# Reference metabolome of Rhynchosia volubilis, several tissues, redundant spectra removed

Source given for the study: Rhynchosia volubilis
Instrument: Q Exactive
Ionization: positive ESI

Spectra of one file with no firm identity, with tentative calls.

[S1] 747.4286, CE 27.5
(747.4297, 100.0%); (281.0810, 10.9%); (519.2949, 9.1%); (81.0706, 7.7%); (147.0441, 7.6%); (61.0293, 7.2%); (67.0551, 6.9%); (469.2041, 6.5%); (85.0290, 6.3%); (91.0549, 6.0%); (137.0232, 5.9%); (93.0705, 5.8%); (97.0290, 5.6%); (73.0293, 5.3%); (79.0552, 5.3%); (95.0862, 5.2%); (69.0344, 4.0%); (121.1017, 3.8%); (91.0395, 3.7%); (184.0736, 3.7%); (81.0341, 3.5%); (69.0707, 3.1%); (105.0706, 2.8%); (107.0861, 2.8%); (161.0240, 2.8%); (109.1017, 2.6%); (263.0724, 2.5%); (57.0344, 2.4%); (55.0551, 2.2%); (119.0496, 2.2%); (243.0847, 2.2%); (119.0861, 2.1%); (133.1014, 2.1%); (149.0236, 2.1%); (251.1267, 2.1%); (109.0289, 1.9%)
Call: Low-mass fragments fit 137.0232 C7H5O3+, 133.1014 C10H13+, 121.1017 C9H13+, 119.0861 C9H11+, 109.1017 C8H13+, 109.0289 C6H5O2+, 107.0861 C8H11+, 97.0290 C5H5O2+, 93.0705 C7H9+, 91.0395 C3H7O3+, 85.0290 C4H5O2+. Formula: undetermined. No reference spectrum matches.

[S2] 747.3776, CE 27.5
(747.3775, 100.0%) = precursor; (501.2308, 14.1%) = C22H38NaO11+; (443.1886, 6.9%) = C19H32NaO10+; (487.2152, 6.6%) = C21H36NaO11+; (81.0342, 5.6%) = C5H5O+; (61.0293, 4.8%) = C2H5O2+; (85.0292, 4.7%) = C4H5O2+; (283.1523, 4.1%) = C13H24NaO5+; (97.0289, 3.9%) = C5H5O2+; (79.0550, 3.6%) = C6H7+; (67.0551, 3.1%) = C5H7+; (91.0549, 3.1%) = C7H7+; (93.0705, 3.1%) = C7H9+; (243.0848, 3.1%) = C9H16NaO6+; (81.0706, 3.0%) = C6H9+; (121.1016, 3.0%) = C9H13+; (69.0343, 2.9%) = C4H5O+; (469.2060, 2.9%) = C21H34NaO10+; (73.0292, 2.7%) = C3H5O2+; (149.0964, 2.6%) = C10H13O+; (91.0396, 2.5%) = C3H7O3+; (95.0497, 2.2%) = C6H7O+; (105.0703, 2.2%) = C8H9+; (147.1174, 2.2%) = C11H15+; (101.0236, 2.0%) = C4H5O3+; (131.0862, 2.0%) = C10H11+; (703.3533, 2.0%); (729.3655, 2.0%); (119.0860, 1.8%) = C9H11+; (175.1125, 1.8%) = C12H15O+; (193.1232, 1.8%) = C12H17O2+; (95.0862, 1.7%) = C7H11+; (107.0861, 1.7%) = C8H11+; (157.1019, 1.6%) = C12H13+; (83.0865, 1.5%) = C6H11+; (133.1015, 1.4%) = C10H13+
Call: C34H60NaO16+; most likely C34H60O16 as [M+Na]+. No structure assigned.

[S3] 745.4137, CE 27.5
(745.4137, 100.0%) = precursor; (467.1892, 8.6%) = C21H32NaO10+; (249.1101, 8.0%) = C12H18NaO4+; (519.2929, 5.1%) = C27H44NaO8+; (67.0550, 4.2%) = C5H7+; (93.0705, 4.2%) = C7H9+; (95.0862, 4.1%) = C7H11+; (97.0291, 3.9%) = C5H5O2+; (163.1120, 3.8%) = C11H15O+; (81.0707, 3.5%) = C6H9+; (135.1174, 3.5%) = C10H15+; (61.0293, 3.4%) = C2H5O2+; (79.0550, 3.2%) = C6H7+; (85.0291, 3.1%) = C4H5O2+; (91.0396, 2.6%) = C3H7O3+; (227.1281, 2.5%) = C12H19O4+; (73.0292, 2.4%) = C3H5O2+; (69.0344, 2.3%) = C4H5O+; (145.1012, 2.3%) = C11H13+; (305.1348, 2.3%); (107.0862, 2.0%) = C8H11+; (121.1017, 2.0%) = C9H13+; (243.0836, 2.0%) = C9H16NaO6+; (57.0344, 1.8%) = C3H5O+; (91.0550, 1.7%) = C7H7+; (101.0239, 1.3%) = C4H5O3+; (69.0708, 1.0%) = C5H9+; (95.0496, 1.0%) = C6H7O+; (55.0552, 0.9%) = C4H7+; (81.0344, 0.9%) = C5H5O+; (109.0292, 0.9%) = C6H5O2+; (119.0860, 0.9%) = C9H11+; (99.0446, 0.7%) = C5H7O2+; (107.0500, 0.7%) = C7H7O+; (109.1018, 0.7%) = C8H13+; (133.1008, 0.7%) = C10H13+
Call: C39H62NaO12+; most likely C39H62O12 as [M+Na]+. No structure assigned.
